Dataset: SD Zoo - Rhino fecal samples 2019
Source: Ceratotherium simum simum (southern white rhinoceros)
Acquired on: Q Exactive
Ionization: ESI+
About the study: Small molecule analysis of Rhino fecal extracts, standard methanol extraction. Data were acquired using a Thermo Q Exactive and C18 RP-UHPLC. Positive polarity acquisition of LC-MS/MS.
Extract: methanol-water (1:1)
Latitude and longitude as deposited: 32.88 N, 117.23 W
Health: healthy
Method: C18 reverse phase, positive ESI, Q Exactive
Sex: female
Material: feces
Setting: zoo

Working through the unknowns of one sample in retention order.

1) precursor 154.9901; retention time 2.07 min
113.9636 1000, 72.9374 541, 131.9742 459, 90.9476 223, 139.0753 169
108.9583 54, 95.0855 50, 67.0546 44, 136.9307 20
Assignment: Likely inorganic or metal-containing ion.

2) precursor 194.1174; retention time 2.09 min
194.1174 1000 "C11H16NO2+ (precursor)", 135.0439 625 "C8H7O2+ (C3H9N lost)", 58.0655 190 "C3H8N+ (C8H8O2 lost)", 107.0491 39 "C7H7O+ (C4H9NO lost)", 188.9241 38
84.9599 31, 166.0860 25, 149.0953 17, 170.9137 17, 108.0443 14
136.0470 13
Assignment: Tentatively (4-carboxyphenyl)methyl-trimethylazanium, C[N+](C)(C)Cc1ccc(C(=O)O)cc1 (C11H16NO2, [M]+).
Candidates for C11H16NO2 [M]+, with the chance of each: 57% (4-carboxyphenyl)methyl-trimethylazanium, C[N+](C)(C)Cc1ccc(C(=O)O)cc1 | 6% (3-carboxyphenyl)methyl-trimethylazanium, C[N+](C)(C)Cc1cccc(C(=O)O)c1 | 37% other

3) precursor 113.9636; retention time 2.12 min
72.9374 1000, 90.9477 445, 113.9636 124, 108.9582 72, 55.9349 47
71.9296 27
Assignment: Likely inorganic or metal-containing ion.

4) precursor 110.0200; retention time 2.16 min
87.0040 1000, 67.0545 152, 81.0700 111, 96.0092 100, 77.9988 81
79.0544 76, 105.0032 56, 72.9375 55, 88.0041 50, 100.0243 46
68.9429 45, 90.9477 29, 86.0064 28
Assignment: Probably not a sample metabolite as such: magnesium adduct ion, MgC2H4N3O+. A better scan would help confirm this.

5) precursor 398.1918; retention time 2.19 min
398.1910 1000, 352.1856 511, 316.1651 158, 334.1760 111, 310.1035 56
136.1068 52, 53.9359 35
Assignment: Neutral losses: CH2O2 to 352.1856, CH2O2 + H2O to 334.1760. Tentative formulas, best first: C18H28N3O7+ (score 0.90, explains 80%). If right, neutral C18H27N3O7, [M+H]+. Assuming C18H28N3O7+: main product ions: 352.1856 C17H26N3O5+, 334.1760 C17H24N3O4+, 316.1651 C17H22N3O3+, 310.1035 C13H16N3O6+.

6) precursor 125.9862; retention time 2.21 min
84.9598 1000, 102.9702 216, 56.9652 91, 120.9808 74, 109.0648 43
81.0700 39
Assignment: Probably not a sample metabolite as such: calcium adduct ion, CaC3H4NO2+.

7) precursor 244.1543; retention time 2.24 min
227.0848 1000, 70.0654 768 "C4H8N+ (C8H14O4 lost)", 86.0965 624 "C5H12N+ (C7H10O4 lost)", 244.1545 387 "C12H22NO4+ (precursor)", 130.0863 269 "C6H12NO2+ (C6H10O2 lost)"
84.0446 162 "C4H6NO+ (C8H16O3 lost)", 102.0910 140 "C5H12NO+ (C7H10O3 lost)", 197.1285 114, 132.1017 74 "C6H14NO2+ (C6H8O2 lost)", 86.9917 64
122.0592 63 "C7H8NO+ (C5H14O3 lost)"
Assignment: Best ion formula, uncertain: C12H22NO4+. Class: Carboxylic acids and derivatives.

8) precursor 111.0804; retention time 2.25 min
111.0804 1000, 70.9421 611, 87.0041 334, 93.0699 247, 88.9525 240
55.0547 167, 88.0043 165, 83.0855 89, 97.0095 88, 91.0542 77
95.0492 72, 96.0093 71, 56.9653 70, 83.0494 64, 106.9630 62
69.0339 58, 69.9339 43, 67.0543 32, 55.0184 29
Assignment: Ion formula C7H11O+; adduct and structure open.

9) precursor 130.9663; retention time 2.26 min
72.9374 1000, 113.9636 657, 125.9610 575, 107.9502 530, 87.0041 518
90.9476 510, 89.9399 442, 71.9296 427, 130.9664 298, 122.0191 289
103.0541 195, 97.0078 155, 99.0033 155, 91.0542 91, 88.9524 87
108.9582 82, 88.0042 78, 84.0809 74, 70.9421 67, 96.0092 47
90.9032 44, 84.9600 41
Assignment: Probably not a sample metabolite as such: iron adduct ion, FeC2H5NO2+.

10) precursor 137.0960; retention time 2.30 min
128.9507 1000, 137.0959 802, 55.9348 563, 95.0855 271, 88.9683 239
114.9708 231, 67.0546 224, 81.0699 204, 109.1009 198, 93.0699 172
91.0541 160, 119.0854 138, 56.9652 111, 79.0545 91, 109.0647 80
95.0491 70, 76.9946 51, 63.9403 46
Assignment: Ion formula C9H13O+; adduct and structure open.

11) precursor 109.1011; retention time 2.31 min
87.0040 1000, 67.0545 781 "C5H7+ (C3H6 lost)", 109.1011 726 "C8H13+ (precursor)", 81.0700 365 "C6H9+ (C2H4 lost)", 79.0544 190 "C6H7+ (C2H6 lost)"
67.9352 145, 96.0092 123, 72.9374 98, 77.9989 97, 86.0063 85
105.0031 61, 100.0243 51, 55.0547 50 "C4H7+ (C4H6 lost)", 107.0853 39, 90.9478 35
68.9429 34, 69.0700 33, 66.9422 22, 68.0580 21, 74.9973 21
Assignment: Ion formula C8H13+; adduct and structure open. A better scan would help confirm this.

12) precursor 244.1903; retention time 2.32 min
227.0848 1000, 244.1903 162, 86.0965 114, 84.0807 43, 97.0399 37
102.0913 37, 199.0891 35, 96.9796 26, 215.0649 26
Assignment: Ion formula C13H26NO3+; adduct and structure open. A better scan would help confirm this. Some main peaks are unassigned, so the spectrum may be mixed.

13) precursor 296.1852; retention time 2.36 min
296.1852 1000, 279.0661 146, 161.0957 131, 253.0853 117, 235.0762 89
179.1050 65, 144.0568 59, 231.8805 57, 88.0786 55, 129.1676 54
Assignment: Best ion formula, uncertain: C16H26NO4+. A better scan would help confirm this.

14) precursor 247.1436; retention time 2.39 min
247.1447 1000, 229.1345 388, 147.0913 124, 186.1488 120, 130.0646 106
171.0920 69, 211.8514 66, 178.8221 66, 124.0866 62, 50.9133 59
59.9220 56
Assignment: Ion formula C14H19N2O2+; adduct and structure open. A better scan would help confirm this.

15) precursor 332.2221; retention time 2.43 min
332.2220 1000 "C20H30NO3+ (precursor)", 146.0442 128, 232.1692 76 "C15H22NO+ (C5H8O2 lost)", 214.1584 70 "C15H20N+ (C5H10O3 lost)", 172.1121 64 "C12H14N+ (C8H16O3 lost)"
268.1020 57, 100.0392 38 "C4H6NO2+", 55.0548 38 "C4H7+", 137.1719 36, 186.1275 34 "C13H16N+ (C7H14O3 lost)"
233.1723 34, 322.7492 30, 107.0482 28 "C7H7O+", 286.1664 27
Assignment: Best ion formula, uncertain: C20H30NO3+. A better scan would help confirm this.
